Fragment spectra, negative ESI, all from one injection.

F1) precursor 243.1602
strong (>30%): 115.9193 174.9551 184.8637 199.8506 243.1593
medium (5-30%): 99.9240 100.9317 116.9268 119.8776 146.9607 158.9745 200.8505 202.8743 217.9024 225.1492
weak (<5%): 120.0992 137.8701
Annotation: Likely inorganic or metal-containing ion. Confidence 0.80. The spectrum may be mixed. RT 79 s. Energy setting: 25.

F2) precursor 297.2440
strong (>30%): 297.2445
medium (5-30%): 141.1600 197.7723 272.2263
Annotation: Ion formula probably C18H33O3-. RT 87 s. Energy setting: 25.

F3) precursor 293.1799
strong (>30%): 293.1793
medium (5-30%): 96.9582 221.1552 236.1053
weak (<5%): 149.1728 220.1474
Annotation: Likely Myristyl sulfate, CCCCCCCCCCCCCCOS(=O)(=O)O or a close isomer (C14H30O4S, [M-H]-). RT 76 s. Energy setting: 25.

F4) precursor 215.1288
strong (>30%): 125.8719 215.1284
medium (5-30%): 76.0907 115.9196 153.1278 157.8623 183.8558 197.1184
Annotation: Ion C11H19O4-, likely [M-H]- of C11H20O4; structure open. RT 85 s. Energy setting: 25.

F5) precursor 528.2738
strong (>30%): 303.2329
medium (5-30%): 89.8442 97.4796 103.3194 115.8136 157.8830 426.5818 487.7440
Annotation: Ion C26H43NO8P-, likely [M-H]- of C26H44NO8P; structure open. A better scan would help confirm this. Confidence 0.81. RT 86 s. Energy setting: 25.
Structure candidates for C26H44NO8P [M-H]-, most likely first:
CCCCCC=CCC=CCC=CCC=CCCCC(=O)OC(COC=O)COP(=O)(O)OCCN (in silico): 9%
CCCCCC=CCC=CCC=CCC=CCCCC(=O)OCC(COP(=O)(O)OCCN)OC=O (in silico): 4%
not listed: 87%
Assigned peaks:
m/z 303.2329 C20H31O2-

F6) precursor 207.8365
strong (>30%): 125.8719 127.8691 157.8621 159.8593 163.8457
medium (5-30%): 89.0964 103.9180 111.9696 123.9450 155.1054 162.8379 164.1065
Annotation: Likely inorganic or metal-containing ion. Confidence 0.80. RT 88 s. Energy setting: 25.

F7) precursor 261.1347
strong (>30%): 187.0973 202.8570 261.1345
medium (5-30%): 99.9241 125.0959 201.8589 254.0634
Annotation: Ion formula probably C12H21O6-. Some main peaks are unassigned, so the spectrum may be mixed. RT 90 s. Energy setting: 25.

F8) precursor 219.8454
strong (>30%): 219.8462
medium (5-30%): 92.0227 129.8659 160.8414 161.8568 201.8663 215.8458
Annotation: Likely inorganic or metal-containing ion. Confidence 0.80. The spectrum may be mixed. RT 92 s. Energy setting: 25.

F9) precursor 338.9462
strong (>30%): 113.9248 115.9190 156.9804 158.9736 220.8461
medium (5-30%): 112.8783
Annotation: Likely inorganic or metal-containing ion. Confidence 0.80. The spectrum may be mixed. RT 84 s. Energy setting: 25.

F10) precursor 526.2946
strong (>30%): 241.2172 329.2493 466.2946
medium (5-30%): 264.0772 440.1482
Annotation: Likely the lipid LPE 22:5 (C27H46NO7P, [M-H]-). A better scan would help confirm this. Confidence 0.85. RT 89 s. Energy setting: 25.
Assigned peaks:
m/z 241.2172 C15H29O2-
m/z 329.2493 C22H33O2-

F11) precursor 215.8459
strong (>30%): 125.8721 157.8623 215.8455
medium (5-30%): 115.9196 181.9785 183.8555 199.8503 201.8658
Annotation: Likely inorganic or metal-containing ion. Confidence 0.80. RT 85 s. Energy setting: 25.

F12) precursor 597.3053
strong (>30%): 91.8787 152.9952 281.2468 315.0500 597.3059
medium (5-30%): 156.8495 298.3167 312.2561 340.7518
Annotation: Likely the lipid LPI 18:1 (C27H51O12P, [M-H]-). RT 84 s. Energy setting: 25.

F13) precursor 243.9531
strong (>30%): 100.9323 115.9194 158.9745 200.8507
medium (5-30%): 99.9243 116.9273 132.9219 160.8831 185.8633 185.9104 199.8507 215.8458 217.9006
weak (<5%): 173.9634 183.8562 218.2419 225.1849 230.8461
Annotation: Likely inorganic or metal-containing ion. Confidence 0.80. RT 75 s. Energy setting: 25.

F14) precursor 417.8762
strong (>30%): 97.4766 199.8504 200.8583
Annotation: Likely inorganic or metal-containing ion. Confidence 0.80. RT 78 s. Energy setting: 25.

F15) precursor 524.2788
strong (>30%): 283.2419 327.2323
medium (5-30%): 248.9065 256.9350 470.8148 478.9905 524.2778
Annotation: The ion is C27H43NO7P-. A better scan would help confirm this. RT 82 s. Energy setting: 25.

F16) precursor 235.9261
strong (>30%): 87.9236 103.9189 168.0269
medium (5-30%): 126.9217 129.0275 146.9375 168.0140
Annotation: Likely inorganic or metal-containing ion. Confidence 0.80. RT 91 s. Energy setting: 25.

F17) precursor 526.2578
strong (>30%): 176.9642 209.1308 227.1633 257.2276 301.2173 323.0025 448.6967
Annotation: Ion formula probably C26H41NO8P-. RT 76 s. Energy setting: 25.
Assigned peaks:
m/z 209.1308 C9H22O3P-
m/z 257.2276 C19H29-
m/z 301.2173 C20H29O2-

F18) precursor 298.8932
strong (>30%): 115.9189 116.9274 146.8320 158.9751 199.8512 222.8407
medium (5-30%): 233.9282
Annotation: Likely inorganic or metal-containing ion. Confidence 0.80. RT 79 s. Energy setting: 25.

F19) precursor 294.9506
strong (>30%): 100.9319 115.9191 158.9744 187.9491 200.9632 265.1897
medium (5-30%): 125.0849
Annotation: Likely inorganic or metal-containing ion. Confidence 0.80. RT 85 s. Energy setting: 25.

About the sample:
Species: Homo sapiens
Mass spectrometer: Thermo Q Exactive Orbitrap
Sample: blank injection
Medium: DMEM with 10% fetal bovine serum
Method: negative ion mode
Strain: RCC4
Extract: methanol-chloroform lipid extraction
Material: renal cancer cells
Genotype: control shRNA (shNC)
Data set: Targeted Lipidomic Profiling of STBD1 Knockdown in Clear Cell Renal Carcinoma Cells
